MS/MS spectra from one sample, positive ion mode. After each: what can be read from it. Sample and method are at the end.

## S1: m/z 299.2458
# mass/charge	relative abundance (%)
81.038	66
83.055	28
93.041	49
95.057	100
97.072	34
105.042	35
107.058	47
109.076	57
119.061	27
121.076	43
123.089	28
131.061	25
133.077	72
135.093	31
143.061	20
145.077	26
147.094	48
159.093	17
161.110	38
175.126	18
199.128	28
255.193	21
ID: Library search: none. No formula scored well. Fragments with one fitting formula: 121.076 C7H9N2+, 109.076 C6H9N2+. Retention 340 s.

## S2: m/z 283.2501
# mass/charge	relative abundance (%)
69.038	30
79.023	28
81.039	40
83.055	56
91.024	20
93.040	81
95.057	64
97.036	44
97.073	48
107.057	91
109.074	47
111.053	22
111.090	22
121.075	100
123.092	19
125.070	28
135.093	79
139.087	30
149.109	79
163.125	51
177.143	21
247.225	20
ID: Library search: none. No formula scored well. Fragments with one fitting formula: 139.087 C7H11N2O+, 123.092 C7H11N2+. Retention 376 s.

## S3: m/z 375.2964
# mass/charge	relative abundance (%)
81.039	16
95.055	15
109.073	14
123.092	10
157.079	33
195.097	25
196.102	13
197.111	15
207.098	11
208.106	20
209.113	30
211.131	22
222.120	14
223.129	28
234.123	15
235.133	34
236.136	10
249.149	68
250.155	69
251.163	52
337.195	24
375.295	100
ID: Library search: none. No formula scored well. Fragments with one fitting formula: 123.092 C7H11N2+. Retention 344 s.

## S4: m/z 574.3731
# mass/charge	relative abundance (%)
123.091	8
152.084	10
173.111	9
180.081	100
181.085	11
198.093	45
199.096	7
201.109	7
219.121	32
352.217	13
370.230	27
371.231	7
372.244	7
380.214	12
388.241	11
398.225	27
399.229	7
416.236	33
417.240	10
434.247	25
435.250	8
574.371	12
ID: Best ion formula, uncertain: C31H53NNaO7+. This scan alone may not settle the call. Retention 349 s.

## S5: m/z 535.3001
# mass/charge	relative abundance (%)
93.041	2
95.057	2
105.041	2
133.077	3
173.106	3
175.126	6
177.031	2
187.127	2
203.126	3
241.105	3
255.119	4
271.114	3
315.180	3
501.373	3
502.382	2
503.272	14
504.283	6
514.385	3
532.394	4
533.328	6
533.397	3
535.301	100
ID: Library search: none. No formula scored well. Mass differences fit CH4O to 503.272. Retention 368 s.

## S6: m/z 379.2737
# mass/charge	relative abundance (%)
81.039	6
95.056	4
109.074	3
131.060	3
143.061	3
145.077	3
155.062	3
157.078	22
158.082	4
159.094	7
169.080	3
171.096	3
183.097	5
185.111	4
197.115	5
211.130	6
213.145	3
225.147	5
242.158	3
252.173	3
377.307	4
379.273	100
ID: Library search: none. No formula scored well. Retention 361 s.

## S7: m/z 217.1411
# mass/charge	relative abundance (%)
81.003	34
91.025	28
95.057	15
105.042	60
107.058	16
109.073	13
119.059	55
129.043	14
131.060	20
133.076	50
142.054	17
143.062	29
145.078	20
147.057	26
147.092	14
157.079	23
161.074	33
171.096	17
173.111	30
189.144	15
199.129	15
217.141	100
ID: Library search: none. No formula scored well. Mass differences fit H2O to 199.129. Retention 340 s.

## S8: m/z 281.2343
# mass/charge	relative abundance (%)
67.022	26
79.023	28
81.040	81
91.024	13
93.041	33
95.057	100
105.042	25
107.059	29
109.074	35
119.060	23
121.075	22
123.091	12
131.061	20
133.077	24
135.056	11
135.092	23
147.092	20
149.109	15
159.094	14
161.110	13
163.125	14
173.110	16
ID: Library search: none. No formula scored well. Fragments with one fitting formula: 135.092 C8H11N2+, 123.091 C7H11N2+. Retention 340 s.

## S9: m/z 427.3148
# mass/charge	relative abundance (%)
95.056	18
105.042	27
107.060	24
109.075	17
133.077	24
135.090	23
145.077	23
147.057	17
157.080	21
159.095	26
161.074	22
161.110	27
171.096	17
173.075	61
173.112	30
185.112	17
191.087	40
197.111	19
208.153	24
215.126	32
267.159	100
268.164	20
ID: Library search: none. No formula scored well. Fragments with one fitting formula: 109.075 C6H9N2+, 107.060 C6H7N2+. Retention 351 s.

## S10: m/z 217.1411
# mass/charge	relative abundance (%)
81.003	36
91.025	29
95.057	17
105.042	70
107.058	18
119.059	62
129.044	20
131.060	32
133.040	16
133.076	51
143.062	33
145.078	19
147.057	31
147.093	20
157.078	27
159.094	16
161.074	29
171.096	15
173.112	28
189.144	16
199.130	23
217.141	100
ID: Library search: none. No formula scored well. Mass differences fit H2O to 199.130. Retention 337 s.

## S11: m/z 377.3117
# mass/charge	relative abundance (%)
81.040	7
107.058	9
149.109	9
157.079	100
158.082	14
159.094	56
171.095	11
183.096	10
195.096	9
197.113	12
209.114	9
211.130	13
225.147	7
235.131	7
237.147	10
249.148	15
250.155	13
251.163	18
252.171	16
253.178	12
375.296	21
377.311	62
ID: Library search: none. No formula scored well. Retention 354 s.

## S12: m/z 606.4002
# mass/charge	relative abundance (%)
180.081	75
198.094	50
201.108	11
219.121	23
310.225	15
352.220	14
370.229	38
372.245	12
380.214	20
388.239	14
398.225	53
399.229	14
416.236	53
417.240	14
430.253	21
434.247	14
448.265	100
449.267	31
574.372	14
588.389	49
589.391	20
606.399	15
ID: Best ion formula, uncertain: C34H56NO8+. Another ion of the same compound would help confirm this. Some main peaks are unassigned, so the spectrum may be mixed. Retention 357 s.

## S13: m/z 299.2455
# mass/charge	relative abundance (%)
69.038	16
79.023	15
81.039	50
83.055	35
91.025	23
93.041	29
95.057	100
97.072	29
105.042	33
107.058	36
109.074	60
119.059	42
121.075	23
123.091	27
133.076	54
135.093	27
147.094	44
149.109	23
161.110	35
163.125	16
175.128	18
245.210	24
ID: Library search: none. No formula scored well. Fragments with one fitting formula: 121.075 C7H9N2+. Retention 338 s.

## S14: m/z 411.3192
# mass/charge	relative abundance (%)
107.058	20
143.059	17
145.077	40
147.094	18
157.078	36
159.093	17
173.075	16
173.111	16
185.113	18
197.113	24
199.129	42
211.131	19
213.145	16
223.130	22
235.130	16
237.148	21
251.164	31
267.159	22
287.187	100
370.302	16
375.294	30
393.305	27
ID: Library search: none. No formula scored well. Retention 365 s.

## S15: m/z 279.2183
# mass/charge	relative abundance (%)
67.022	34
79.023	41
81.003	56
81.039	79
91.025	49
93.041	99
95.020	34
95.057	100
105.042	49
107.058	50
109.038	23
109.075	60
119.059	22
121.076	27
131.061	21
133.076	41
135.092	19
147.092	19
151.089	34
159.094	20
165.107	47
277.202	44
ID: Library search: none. No formula scored well. Fragments with one fitting formula: 147.092 C9H11N2+, 121.076 C7H9N2+. Retention 348 s.

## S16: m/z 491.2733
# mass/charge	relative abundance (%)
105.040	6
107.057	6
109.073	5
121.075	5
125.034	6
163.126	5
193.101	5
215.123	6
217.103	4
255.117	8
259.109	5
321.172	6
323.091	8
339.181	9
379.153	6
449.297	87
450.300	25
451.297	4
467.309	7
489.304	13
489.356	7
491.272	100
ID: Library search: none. No formula scored well. Fragments with one fitting formula: 125.034 C5H5N2O2+, 121.075 C7H9N2+. Retention 369 s.

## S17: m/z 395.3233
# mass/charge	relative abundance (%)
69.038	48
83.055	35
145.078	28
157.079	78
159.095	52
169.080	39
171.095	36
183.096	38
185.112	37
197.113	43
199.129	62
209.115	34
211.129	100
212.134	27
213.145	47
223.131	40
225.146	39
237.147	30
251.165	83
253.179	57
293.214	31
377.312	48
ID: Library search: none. No formula scored well. Mass differences fit H2O to 377.312. Retention 352 s.

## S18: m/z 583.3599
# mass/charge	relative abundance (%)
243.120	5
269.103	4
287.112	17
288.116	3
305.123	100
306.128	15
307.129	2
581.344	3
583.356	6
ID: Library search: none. Ranked ion formulas (unconfirmed): C30H51N2O9+ 0.35. Retention 352 s.

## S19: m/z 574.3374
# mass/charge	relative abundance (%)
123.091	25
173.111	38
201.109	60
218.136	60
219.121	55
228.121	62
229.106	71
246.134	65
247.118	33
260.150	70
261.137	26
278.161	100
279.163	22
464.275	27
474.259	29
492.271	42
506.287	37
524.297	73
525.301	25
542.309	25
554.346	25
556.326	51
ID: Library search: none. No formula scored well. Mass differences fit H2O to 556.326, CH4O to 542.309. Retention 353 s.

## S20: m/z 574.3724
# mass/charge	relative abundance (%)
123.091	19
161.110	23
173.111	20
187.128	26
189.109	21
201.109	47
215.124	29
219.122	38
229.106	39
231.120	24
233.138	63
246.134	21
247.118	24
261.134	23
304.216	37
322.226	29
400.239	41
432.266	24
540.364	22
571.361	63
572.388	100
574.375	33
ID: Best ion formula, uncertain: C31H53NNaO7+. This scan alone may not settle the call. Retention 342 s.

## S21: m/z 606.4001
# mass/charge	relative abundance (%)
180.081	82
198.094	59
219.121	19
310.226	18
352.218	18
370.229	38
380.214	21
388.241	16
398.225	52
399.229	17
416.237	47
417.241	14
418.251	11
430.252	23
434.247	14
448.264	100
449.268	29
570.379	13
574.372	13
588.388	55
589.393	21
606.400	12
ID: Best ion formula, uncertain: C34H56NO8+. Another ion of the same compound would help confirm this. Some main peaks are unassigned, so the spectrum may be mixed. Retention 358 s.

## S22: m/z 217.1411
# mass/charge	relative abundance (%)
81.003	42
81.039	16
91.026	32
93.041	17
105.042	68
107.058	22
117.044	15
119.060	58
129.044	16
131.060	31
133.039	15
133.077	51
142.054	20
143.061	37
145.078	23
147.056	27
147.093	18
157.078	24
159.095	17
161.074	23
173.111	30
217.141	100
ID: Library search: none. No formula scored well. Retention 341 s.

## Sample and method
Source given for the study: Several mushrooms species
Instrument: impact HD
Extract: methanol
Setting: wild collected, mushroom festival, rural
Material: mushroom fruiting body tissue
Project: Mount Pisgah Mushrooms 2019 Samples
MassIVE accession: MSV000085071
